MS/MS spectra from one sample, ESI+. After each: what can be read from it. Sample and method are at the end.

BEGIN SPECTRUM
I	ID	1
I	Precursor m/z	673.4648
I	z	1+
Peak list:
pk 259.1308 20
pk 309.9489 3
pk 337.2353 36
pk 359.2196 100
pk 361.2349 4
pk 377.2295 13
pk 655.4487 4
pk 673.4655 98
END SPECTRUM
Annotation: Candidate ion formulas, none certain: C35H65N2O10+ (score 0.17, explains 81%). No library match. Retention 8.3 min.

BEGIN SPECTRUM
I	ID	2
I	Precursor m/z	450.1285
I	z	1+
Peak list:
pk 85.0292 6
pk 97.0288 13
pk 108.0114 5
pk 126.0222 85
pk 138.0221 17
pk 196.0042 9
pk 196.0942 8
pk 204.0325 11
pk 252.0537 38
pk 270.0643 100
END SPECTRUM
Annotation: C14H28NO13S+; most likely C14H27NO13S as [M+H]+. No structure assigned. Confidence 0.95. Retention 0.6 min.
Assigned peaks: 85.0292 = C4H5O2+ | 97.0288 = C5H5O2+ | 108.0114 = C2H6NO2S+ | 126.0222 = C2H8NO3S+ | 138.0221 = C3H8NO3S+ | 204.0325 = C7H10NO4S+ | 252.0537 = C8H14NO6S+

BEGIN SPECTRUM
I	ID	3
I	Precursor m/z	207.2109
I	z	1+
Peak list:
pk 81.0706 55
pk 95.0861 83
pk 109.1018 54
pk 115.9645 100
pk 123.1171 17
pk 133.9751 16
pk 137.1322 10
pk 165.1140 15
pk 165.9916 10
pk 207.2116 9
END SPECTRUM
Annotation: Ion formula C15H27+; adduct and structure open. This ion alone may not settle the call. Confidence 0.98. Retention 8.0 min.
Assigned peaks: 81.0706 = C6H9+ | 95.0861 = C7H11+ | 109.1018 = C8H13+ (loss of C7H14) | 123.1171 = C9H15+ (loss of C6H12) | 137.1322 = C10H17+ (loss of C5H10) | 207.2116 = C15H27+ precursor

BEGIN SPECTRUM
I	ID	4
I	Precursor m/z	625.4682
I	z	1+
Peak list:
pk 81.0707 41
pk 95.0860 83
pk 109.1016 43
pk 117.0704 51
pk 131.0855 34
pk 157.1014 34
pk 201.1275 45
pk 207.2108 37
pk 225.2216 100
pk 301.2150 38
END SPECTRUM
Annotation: Best ion formula, uncertain: C36H65O8+. Confidence 0.69. Retention 8.0 min.
Assigned peaks: 81.0707 = C6H9+ | 95.0860 = C7H11+ | 109.1016 = C8H13+ | 117.0704 = C9H9+ | 131.0855 = C10H11+ | 157.1014 = C12H13+ | 201.1275 = C14H17O+ | 207.2108 = C15H27+ | 225.2216 = C15H29O+

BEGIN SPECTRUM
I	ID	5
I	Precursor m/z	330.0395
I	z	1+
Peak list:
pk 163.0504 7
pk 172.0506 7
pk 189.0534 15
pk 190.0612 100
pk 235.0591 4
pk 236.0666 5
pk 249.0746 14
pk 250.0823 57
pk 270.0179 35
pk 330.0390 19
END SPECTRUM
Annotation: Precursor loses SO3 to 250.0823. No confident formula. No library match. Retention 3.0 min.

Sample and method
Organism or sample type: Stachytarpheta cayennensis
MS platform: Q Exactive
Sample: material: plant; extract: methanol-water (4:1); latitude and longitude as deposited: 21.64 N, 158.07 W; method: C18 reverse phase, positive mode, Q Exactive
Study: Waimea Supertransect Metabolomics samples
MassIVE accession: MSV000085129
